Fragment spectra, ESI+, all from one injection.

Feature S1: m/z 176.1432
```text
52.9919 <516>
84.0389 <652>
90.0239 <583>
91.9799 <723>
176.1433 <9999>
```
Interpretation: Best ion formula, uncertain: C12H18N+. Observed at 11.2 min.

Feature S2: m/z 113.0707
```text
69.0450 <4770> C3H5N2+ (loss of C2H4O)
72.0811 <1445>
96.0809 <302>
98.0075 <354>
113.0708 <9999> precursor
```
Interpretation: C5H9N2O+; most likely C5H8N2O as [M+H]+. No structure assigned. Likely class: Azoles. Confidence 0.89. Observed at 11.9 min.
Ranked candidates for C5H8N2O [M+H]+: OCCn1ccnc1, p=0.49; not listed, p=0.51

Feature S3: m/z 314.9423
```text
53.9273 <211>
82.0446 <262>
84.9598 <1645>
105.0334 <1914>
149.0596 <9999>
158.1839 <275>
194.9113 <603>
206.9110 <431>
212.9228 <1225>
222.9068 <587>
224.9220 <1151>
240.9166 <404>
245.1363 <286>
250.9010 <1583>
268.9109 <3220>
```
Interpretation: Likely inorganic or metal-containing ion. Confidence 0.80. Observed at 7.3 min.

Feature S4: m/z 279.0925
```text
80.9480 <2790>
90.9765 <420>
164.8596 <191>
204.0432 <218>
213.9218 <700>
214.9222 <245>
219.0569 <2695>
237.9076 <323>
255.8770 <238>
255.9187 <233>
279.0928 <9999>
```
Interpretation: Best ion formula, uncertain: C18H16OP+. A better scan would help confirm this. Observed at 6.3 min.

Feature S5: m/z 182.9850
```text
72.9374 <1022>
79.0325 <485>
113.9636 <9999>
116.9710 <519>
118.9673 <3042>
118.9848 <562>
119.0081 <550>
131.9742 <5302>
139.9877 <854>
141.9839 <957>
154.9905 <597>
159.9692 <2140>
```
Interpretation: Likely inorganic or metal-containing ion. Confidence 0.80. Observed at 12.5 min.

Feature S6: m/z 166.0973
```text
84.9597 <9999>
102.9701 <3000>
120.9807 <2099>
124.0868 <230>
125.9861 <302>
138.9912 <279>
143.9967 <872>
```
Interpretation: Best ion formula, uncertain: C8H12N3O+. The call may need more than this one scan. Much of the strong signal is not assigned to this ion. Observed at 6.1 min.

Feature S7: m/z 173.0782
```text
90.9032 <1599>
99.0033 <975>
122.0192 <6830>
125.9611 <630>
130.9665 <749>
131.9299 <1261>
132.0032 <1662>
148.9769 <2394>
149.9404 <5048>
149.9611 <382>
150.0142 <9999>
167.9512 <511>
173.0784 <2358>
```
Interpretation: Best ion formula, uncertain: C6H14NaO4+. The call may need more than this one scan. Much of the strong signal is not assigned to this ion. Observed at 3.8 min.

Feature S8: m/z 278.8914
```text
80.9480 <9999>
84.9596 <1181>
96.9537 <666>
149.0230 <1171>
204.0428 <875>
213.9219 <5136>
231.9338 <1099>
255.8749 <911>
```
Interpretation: Likely inorganic or metal-containing ion. Confidence 0.80. Observed at 5.0 min.

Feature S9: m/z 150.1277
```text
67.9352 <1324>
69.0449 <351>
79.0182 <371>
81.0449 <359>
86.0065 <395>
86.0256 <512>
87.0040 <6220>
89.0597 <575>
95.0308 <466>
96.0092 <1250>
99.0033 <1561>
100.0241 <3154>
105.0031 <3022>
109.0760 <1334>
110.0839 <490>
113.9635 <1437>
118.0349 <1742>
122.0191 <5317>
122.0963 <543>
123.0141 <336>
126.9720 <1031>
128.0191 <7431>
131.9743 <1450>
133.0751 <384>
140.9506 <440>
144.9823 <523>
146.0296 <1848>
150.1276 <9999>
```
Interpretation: Best ion formula, uncertain: C10H16N+. The call may need more than this one scan. Much of the strong signal is not assigned to this ion. Observed at 5.8 min.

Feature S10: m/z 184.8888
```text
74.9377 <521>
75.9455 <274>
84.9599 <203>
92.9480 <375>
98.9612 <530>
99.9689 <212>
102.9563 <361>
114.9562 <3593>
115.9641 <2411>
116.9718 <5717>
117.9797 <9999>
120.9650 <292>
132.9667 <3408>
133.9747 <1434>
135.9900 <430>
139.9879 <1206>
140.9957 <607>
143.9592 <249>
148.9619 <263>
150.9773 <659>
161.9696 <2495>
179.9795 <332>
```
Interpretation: Likely inorganic or metal-containing ion. Confidence 0.80. Observed at 9.0 min.

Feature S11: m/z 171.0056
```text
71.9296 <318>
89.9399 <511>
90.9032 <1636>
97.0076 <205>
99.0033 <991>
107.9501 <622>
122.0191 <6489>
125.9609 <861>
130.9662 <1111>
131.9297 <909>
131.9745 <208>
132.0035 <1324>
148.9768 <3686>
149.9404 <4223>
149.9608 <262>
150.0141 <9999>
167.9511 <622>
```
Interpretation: Likely inorganic or metal-containing ion. A better scan would help confirm this. Confidence 0.78. Observed at 3.8 min.

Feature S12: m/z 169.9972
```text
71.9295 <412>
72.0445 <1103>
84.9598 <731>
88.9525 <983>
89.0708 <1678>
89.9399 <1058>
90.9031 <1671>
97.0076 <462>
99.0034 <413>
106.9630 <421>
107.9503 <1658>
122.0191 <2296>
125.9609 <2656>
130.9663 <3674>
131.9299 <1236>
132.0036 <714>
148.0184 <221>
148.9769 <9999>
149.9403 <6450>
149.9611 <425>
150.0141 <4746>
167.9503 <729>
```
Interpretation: Likely inorganic or metal-containing ion. Confidence 0.80. Observed at 3.2 min.

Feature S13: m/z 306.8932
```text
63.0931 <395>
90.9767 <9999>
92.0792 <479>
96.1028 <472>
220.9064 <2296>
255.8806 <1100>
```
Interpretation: Likely inorganic or metal-containing ion. Confidence 0.80. Observed at 9.0 min.

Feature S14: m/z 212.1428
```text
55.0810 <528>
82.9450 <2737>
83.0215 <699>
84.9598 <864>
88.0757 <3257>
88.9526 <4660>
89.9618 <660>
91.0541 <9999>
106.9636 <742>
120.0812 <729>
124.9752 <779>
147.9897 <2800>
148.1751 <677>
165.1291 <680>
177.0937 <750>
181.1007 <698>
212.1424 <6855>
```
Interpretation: Composition C15H18N+; not identified further. Observed at 4.4 min.

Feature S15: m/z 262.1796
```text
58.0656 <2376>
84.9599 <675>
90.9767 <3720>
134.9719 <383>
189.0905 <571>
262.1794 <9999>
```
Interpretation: Best ion formula, uncertain: C16H24NO2+. The call may need more than this one scan. Observed at 4.7 min.

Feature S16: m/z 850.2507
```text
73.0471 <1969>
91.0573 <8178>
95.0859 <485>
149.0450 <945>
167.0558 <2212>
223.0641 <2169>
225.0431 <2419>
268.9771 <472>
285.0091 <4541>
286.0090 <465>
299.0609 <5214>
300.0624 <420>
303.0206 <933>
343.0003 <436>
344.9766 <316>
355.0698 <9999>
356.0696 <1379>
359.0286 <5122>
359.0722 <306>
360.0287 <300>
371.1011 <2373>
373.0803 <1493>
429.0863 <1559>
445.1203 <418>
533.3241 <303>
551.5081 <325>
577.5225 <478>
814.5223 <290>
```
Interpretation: Likely siloxane background ion. Confidence 0.95. Observed at 11.3 min.

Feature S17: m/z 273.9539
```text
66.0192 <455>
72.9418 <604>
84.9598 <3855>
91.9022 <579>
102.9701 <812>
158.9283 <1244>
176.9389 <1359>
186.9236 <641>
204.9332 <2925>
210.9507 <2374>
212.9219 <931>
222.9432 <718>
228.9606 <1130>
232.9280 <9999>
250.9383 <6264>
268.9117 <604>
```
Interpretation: Likely inorganic or metal-containing ion. Confidence 0.80. Observed at 5.4 min.

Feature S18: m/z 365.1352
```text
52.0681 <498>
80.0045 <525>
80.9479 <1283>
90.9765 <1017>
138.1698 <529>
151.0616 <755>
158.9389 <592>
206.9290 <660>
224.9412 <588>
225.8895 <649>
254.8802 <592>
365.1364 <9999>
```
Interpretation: Composition C20H22NaO5+; not identified further. Another ion of the same compound would help confirm this. Observed at 7.9 min.

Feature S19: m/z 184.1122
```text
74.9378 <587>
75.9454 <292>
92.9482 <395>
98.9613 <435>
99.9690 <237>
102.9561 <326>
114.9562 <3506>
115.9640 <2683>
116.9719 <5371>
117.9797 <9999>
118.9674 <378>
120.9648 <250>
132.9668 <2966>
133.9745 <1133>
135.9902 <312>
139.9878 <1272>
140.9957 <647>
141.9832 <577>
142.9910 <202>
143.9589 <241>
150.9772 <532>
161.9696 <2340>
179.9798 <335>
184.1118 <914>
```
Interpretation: Likely inorganic or metal-containing ion. Confidence 0.80. Observed at 9.4 min.

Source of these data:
MS platform: Q Exactive
Study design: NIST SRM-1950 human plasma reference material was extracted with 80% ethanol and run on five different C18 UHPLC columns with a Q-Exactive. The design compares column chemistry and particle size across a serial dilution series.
Method: Luna 1.6 um C18 Polar
Run type: blank
Project: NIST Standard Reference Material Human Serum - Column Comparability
Keywords: GNPS, NIST, Serum, Chromatography
